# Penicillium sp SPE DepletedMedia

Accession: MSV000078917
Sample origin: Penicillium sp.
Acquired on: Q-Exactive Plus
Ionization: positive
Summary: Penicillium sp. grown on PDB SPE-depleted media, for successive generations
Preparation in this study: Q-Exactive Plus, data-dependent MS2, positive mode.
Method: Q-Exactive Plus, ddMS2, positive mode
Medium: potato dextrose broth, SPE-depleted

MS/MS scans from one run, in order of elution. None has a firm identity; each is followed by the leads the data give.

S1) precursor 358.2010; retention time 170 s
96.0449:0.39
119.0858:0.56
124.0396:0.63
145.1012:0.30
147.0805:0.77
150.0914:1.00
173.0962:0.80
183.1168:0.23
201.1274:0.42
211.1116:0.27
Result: Low-mass fragments fit 173.0962 C12H13O+, 150.0914 C9H12NO+, 147.0805 C10H11O+, 145.1012 C11H13+, 124.0396 C6H6NO2+, 119.0858 C9H11+, 96.0449 C5H6NO+.

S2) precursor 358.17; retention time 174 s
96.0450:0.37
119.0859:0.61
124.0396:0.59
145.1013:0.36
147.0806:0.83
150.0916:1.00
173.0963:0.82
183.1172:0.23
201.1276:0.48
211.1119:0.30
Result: Low-mass fragments fit 150.0916 C9H12NO+, 147.0806 C10H11O+, 145.1013 C11H13+, 124.0396 C6H6NO2+, 119.0859 C9H11+, 96.0450 C5H6NO+.

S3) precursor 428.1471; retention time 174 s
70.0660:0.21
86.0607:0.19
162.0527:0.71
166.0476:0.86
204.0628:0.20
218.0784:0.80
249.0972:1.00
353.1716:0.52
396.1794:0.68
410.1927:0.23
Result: Low-mass fragments fit 86.0607 C4H8NO+.
